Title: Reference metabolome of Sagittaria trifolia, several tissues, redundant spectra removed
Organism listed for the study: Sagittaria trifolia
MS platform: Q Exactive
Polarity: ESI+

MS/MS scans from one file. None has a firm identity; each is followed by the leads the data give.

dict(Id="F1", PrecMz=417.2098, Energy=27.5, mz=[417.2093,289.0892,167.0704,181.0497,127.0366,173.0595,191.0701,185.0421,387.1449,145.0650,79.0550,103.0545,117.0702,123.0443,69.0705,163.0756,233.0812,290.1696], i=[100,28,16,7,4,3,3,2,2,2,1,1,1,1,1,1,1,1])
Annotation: Candidate ion formulas, none certain: C18H34NaO9+ (score 0.33, explains 77%); C24H33O4S+ (score 0.22, explains 77%). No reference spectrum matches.

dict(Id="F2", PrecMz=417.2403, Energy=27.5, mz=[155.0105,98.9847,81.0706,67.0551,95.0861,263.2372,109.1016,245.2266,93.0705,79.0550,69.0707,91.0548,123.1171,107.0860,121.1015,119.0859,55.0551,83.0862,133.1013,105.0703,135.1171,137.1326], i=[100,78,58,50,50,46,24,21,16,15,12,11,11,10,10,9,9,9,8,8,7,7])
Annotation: Best ion formula, uncertain: C21H38O6P+. Estimated probability 0.64.
Peak formulas, by exact mass: m/z 55.0551 C4H7+; m/z 67.0551 C5H7+; m/z 69.0707 C5H9+; m/z 79.0550 C6H7+; m/z 81.0706 C6H9+; m/z 83.0862 C6H11+; m/z 91.0548 C7H7+; m/z 93.0705 C7H9+; m/z 95.0861 C7H11+; m/z 98.9847 H4O4P+; m/z 105.0703 C8H9+; m/z 107.0860 C8H11+; m/z 109.1016 C8H13+; m/z 119.0859 C9H11+; m/z 121.1015 C9H13+; m/z 123.1171 C9H15+; m/z 133.1013 C10H13+; m/z 135.1171 C10H15+; m/z 137.1326 C10H17+; m/z 155.0105 C3H8O5P+; m/z 245.2266 C18H29+; m/z 263.2372 C18H31O+
Ranked candidates for C21H37O6P [M+H]+: 0.43 CPA(18:2(9Z,12Z)/0:0), CCCCCC=CCC=CCCCCCCCC(=O)OCC1COP(=O)(O)O1; 0.57 other

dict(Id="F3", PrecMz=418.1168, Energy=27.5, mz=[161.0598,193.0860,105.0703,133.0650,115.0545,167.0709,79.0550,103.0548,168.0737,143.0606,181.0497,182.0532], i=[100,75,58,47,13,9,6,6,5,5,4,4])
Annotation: Low-mass fragments fit 167.0709 C9H11O3+, 115.0545 C9H7+, 105.0703 C8H9+, 103.0548 C8H7+. No confident formula. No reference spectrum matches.
